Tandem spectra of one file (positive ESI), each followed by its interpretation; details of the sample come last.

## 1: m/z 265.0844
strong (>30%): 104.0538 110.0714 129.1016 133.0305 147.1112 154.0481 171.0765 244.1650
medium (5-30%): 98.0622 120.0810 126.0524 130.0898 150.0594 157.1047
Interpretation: Low-mass fragments fit 147.1112 C6H15N2O2+, 129.1016 C6H13N2O+, 120.0810 C8H10N+. Commonly read as 120.0810 (phenylalanine immonium), though other structures fit. Formula: undetermined. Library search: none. RT 171 s.

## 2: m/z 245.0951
strong (>30%): 181.0962 [C9H13N2O2+ (loss of CH4OS)]
medium (5-30%): 125.0703 [C6H9N2O+] 153.1019 [C8H13N2O+ (loss of C2H4O2S)] 182.0983
weak (<5%): 110.0712 120.0800 126.0742 129.1027 170.0573 184.0957
Interpretation: Tentatively Cyclo(L-Pro-OMet), C[S+]([O-])CCC1NC(=O)C2CCCN2C1=O or a related isomer (C10H16N2O3S, [M+H]+). (p = 0.63). RT 172 s.
Possible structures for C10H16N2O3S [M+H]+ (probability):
Cyclo(L-Pro-OMet), C[S+]([O-])CCC1NC(=O)C2CCCN2C1=O: 0.63
not listed: 0.37

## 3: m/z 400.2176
strong (>30%): 127.0864 [C6H11N2O+] 129.1015 [C6H13N2O+] 155.0809 [C7H11N2O2+] 187.1067 [C8H15N2O3+] 244.1285 [C10H18N3O4+]
medium (5-30%): 110.0726 157.0968 [C7H13N2O2+] 169.1336 [C9H17N2O+] 188.1078 226.1169 [C10H16N3O3+] 227.1025 [C10H15N2O4+] 245.1312 353.1804 [C16H25N4O5+ (loss of CH5NO)] 382.2098
Interpretation: C17H30N5O6+; most likely C17H29N5O6 as [M+H]+. No structure assigned. Class: Polypeptides. (p = 0.89). RT 172 s.

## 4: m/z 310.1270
strong (>30%): 120.0800 [C8H10N+] 175.1192 264.1208 [C14H18NO4+ (loss of CH2O2)]
medium (5-30%): 110.0718 129.1028 132.0793 [C9H10N+] 159.0768 171.0773 185.1005 231.1238 [C14H17NO2+•] 246.1103 [C14H16NO3+ (loss of CH2O2 + H2O)] 268.1746 292.1172 [C15H18NO5+ (loss of H2O)] 293.1202
Interpretation: Ion formula probably C15H20NO6+. (p = 0.59). RT 172 s.

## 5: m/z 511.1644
strong (>30%): 267.0765
medium (5-30%): 181.0950 203.0782 [C9H12N2NaO2+] 268.0789
weak (<5%): 127.0863 129.1017 155.0802 171.0764 176.0548 204.0821 221.0887 244.1668 269.0738
Interpretation: Ion formula probably C20H32N4NaO6S2+. (p = 0.88). RT 174 s.

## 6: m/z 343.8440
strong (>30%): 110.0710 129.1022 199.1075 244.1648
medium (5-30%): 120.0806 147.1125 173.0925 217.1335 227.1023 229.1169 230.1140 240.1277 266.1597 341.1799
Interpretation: Low-mass fragments fit 129.1022 C6H13N2O+, 120.0806 C8H10N+. Commonly read as 120.0806 (phenylalanine immonium), though other structures fit. Formula: undetermined. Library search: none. RT 175 s.

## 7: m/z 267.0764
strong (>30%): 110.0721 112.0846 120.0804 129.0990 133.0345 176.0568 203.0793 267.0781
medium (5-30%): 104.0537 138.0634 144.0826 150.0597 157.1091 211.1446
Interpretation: Formula candidates: C15H11N2O3+ (score 0.22, explains 35%). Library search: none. RT 175 s.

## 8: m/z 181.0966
strong (>30%): 125.0710 [C6H9N2O+ (loss of C3H4O)] 181.0960 [C9H13N2O2+ (precursor)]
medium (5-30%): 126.0726 153.1014 [C8H13N2O+ (loss of CO)]
weak (<5%): 98.0594 [C5H8NO+ (loss of C4H5NO)] 102.9526 114.0560 130.0637 131.9726 146.0457 153.0661 170.0573 173.9522 179.0771
Interpretation: Composition C9H13N2O2+; not identified further. A better scan would help confirm this. (p = 0.96). RT 175 s.

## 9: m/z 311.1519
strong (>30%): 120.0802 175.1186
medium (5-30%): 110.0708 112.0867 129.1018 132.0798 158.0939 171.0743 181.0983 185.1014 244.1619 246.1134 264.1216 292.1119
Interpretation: Low-mass fragments fit 132.0798 C9H10N+, 129.1018 C6H13N2O+, 120.0802 C8H10N+. Commonly read as 120.0802 (phenylalanine immonium), though other structures fit. Formula: undetermined. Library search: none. RT 177 s.

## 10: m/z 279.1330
strong (>30%): 120.0800 [C8H10N+] 136.0751 [C8H10NO+]
medium (5-30%): 116.0704 [C5H10NO2+] 119.0492 [C8H7O+] 132.0646 [C5H10NO3+] 137.0795
weak (<5%): 103.0540 [C8H7+] 110.0714 118.0669 121.0841 129.1018 [C6H13N2O+] 157.1059 175.1170 197.1042
Interpretation: Tentatively tyrosyl-proline, NC(Cc1ccc(O)cc1)C(=O)N1CCCC1C(=O)O or a related isomer (C14H18N2O4, [M+H]+). (p = 0.52). RT 180 s.
Possible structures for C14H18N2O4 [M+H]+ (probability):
tyrosyl-proline, NC(Cc1ccc(O)cc1)C(=O)N1CCCC1C(=O)O: 0.52
not listed: 0.48

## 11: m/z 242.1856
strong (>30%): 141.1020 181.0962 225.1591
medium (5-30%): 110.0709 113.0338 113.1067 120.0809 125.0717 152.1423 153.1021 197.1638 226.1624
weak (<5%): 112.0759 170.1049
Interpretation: C12H24N3O2+; most likely C12H23N3O2 as [M+H]+. No structure assigned. RT 185 s.

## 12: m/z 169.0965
strong (>30%): 98.0598 [C5H8NO+ (loss of C3H5NO)] 169.0965 [C8H13N2O2+ (precursor)]
medium (5-30%): 96.0811 [C6H10N+ (loss of C2H3NO2)] 113.1082 124.0760 [C7H10NO+ (loss of CH3NO)] 141.1008 [C7H13N2O+ (loss of CO)] 152.0694 [C8H10NO2+ (loss of NH3)] 154.0738 [C7H10N2O2+•] 167.0818
weak (<5%): 108.0821 110.0564 121.0831 123.0946 139.0838
Interpretation: C8H13N2O2+; most likely C8H12N2O2 as [M+H]+. No structure assigned. A better scan would help confirm this. (p = 0.91). RT 186 s.
Possible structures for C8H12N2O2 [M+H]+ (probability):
Cyclo(-Ala-Pro), CC1N=C(O)C2CCCN2C1=O: 0.47
3-methyl-6-propan-2-ylidenepiperazine-2,5-dione, CC(C)=C1NC(=O)C(C)NC1=O: 0.08
CC1C(=O)NC(=O)C2CCCN12: 0.03
not listed: 0.42

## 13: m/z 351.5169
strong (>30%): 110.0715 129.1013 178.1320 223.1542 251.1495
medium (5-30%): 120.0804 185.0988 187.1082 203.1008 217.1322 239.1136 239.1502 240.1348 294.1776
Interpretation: Low-mass fragments fit 120.0804 C8H10N+. Formula: undetermined. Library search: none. RT 187 s.

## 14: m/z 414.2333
strong (>30%): 127.0864 [C6H11N2O+] 130.0489 [C5H8NO3+] 147.0755 [C5H11N2O3+] 155.0812 [C7H11N2O2+] 286.1516 [C13H22N2O5+•]
medium (5-30%): 129.1019 [C6H13N2O+] 143.1162 156.0839 166.0848 [C9H12NO2+] 240.1701 [C12H22N3O2+] 244.1292 260.1627 [C16H22NO2+] 268.1662 414.2305 [C18H32N5O6+ (precursor)]
Interpretation: Tentatively CC(C)CC(NC(=O)CNC(=O)C1CCCN1)C(=O)NC(CCC(N)=O)C(=O)O or a related isomer (C18H31N5O6, [M+H]+). Class: Polypeptides. (p = 0.51). RT 188 s.
Possible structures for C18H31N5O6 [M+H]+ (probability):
CC(C)CC(NC(=O)CNC(=O)C1CCCN1)C(=O)NC(CCC(N)=O)C(=O)O: 0.19
CCC(C)C(NC(=O)CNC(=O)C1CCCN1)C(=O)NC(CCC(N)=O)C(=O)O (in silico): 0.05
not listed: 0.76

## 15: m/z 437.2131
strong (>30%): 110.0706 [C5H8N3+] 156.0761 [C6H10N3O2+] 437.2121 [C19H29N6O6+ (precursor)]
medium (5-30%): 127.0870 129.0994 136.0749 [C8H10NO+] 155.0817 157.0808 169.0943 187.1071 [C8H15N2O3+] 197.1043 203.1018 214.1295 [C8H16N5O2+] 244.1287 [C10H18N3O4+]
Interpretation: Ion formula probably C19H29N6O6+. A better scan would help confirm this. (p = 0.78). RT 188 s.

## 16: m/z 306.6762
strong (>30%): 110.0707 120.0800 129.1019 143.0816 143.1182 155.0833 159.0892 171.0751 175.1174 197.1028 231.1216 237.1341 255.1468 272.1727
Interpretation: Formula: undetermined. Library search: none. RT 190 s.

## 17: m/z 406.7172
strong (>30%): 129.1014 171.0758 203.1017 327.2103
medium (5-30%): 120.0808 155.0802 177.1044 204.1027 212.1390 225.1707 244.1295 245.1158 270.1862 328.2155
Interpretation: Low-mass fragments fit 120.0808 C8H10N+. Commonly read as 120.0808 (phenylalanine immonium), though other structures fit. Formula: undetermined. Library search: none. RT 190 s.

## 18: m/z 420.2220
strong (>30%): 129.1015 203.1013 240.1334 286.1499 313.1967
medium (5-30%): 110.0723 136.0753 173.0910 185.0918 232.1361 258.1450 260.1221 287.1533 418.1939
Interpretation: Low-mass fragments fit 173.0910 C7H13N2O3+, 136.0753 C8H10NO+. Commonly read as 136.0753 (tyrosine immonium), though other structures fit. Formula: undetermined. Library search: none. RT 193 s.

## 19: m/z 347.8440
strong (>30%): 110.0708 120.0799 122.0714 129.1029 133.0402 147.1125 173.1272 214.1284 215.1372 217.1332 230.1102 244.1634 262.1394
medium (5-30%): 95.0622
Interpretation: Low-mass fragments fit 120.0799 C8H10N+. Commonly read as 120.0799 (phenylalanine immonium), though other structures fit. Formula: undetermined. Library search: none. RT 194 s.

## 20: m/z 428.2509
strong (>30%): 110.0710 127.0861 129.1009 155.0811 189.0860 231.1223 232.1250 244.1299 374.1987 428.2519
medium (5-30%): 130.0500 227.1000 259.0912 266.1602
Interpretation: Low-mass fragments fit 130.0500 C5H8NO3+, 127.0861 C6H11N2O+. Formula: undetermined. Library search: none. RT 195 s.

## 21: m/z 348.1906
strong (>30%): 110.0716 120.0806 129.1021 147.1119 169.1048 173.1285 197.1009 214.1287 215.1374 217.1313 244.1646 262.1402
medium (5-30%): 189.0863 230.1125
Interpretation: Low-mass fragments fit 147.1119 C6H15N2O2+, 129.1021 C6H13N2O+, 120.0806 C8H10N+. Commonly read as 120.0806 (phenylalanine immonium), though other structures fit. Formula: undetermined. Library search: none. RT 196 s.

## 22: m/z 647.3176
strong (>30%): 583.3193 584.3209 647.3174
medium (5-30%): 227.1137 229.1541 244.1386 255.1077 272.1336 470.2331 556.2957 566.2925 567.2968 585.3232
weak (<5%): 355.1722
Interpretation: Ion formula probably C26H47N8O9S+. RT 198 s.

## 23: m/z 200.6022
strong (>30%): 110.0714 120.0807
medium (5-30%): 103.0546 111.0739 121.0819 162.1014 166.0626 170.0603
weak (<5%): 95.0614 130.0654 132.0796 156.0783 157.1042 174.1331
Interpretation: Formula: undetermined. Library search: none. RT 200 s.

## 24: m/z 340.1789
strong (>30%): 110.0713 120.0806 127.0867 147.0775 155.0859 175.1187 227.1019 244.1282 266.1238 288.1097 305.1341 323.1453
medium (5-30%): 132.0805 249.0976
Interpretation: Low-mass fragments fit 132.0805 C9H10N+, 127.0867 C6H11N2O+, 120.0806 C8H10N+. Commonly read as 120.0806 (phenylalanine immonium), though other structures fit. Formula: undetermined. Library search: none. RT 201 s.

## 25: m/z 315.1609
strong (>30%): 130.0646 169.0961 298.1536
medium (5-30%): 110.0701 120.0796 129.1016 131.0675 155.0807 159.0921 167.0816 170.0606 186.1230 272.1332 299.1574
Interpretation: Low-mass fragments fit 130.0646 C9H8N+, 120.0796 C8H10N+, 110.0701 C5H8N3+. Commonly read as 130.0646 (indole methylene), though other structures fit. Formula: undetermined. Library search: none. RT 201 s.

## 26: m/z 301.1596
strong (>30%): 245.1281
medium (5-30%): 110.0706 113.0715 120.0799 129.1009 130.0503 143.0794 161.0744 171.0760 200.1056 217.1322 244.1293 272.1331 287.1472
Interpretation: Low-mass fragments fit 110.0706 C5H8N3+. Formula: undetermined. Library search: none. RT 202 s.

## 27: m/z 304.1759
strong (>30%): 217.1330 [C13H17N2O+ (loss of C2H5N3O)] 245.1276 [C14H17N2O2+ (loss of CH5N3)]
medium (5-30%): 98.0607 120.0805 [C8H10N+] 172.1112 [C12H14N+] 175.0864 [C10H11N2O+] 200.1062 [C13H14NO+] 218.1360 246.1313 287.1483 [C15H19N4O2+ (loss of NH3)] 304.1758 [C15H22N5O2+ (precursor)]
weak (<5%): 201.1096 216.1478 244.1434 [C14H18N3O+ (loss of CH4N2O)]
Interpretation: Likely N=C(N)NCCCC1NC(=O)C(Cc2ccccc2)NC1=O or a close isomer (C15H21N5O2, [M+H]+). Class: Carboxylic acids and derivatives. (p = 0.75). RT 203 s.
Possible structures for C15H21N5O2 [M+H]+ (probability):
N=C(N)NCCCC1NC(=O)C(Cc2ccccc2)NC1=O: 0.75
not listed: 0.25

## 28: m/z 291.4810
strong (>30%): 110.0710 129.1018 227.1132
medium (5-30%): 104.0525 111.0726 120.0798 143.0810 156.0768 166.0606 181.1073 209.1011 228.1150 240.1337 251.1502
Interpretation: Formula: undetermined. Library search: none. RT 205 s.

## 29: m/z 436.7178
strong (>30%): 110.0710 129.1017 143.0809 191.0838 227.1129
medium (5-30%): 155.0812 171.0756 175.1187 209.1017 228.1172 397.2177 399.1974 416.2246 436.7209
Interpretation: Low-mass fragments fit 171.0756 C7H11N2O3+, 143.0809 C6H11N2O2+, 129.1017 C6H13N2O+. Formula: undetermined. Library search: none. RT 206 s.

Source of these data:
Species: Staphylococcus aureus
MS platform: maXis
Preparation in this study: Supernatant adsorbed on XAD16 resin (4 h shaking), eluted with methanol, freeze-dried, resuspended; UPLC C18 (Kinetex 50x2.1 mm), maXis Q-TOF, ESI positive.
Medium: BHI liquid medium
Method: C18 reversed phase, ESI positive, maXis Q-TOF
Strain: JE2
Setting: anaerobic culture
Material: culture supernatant XAD16 extract
Treatment: monoculture
Dataset: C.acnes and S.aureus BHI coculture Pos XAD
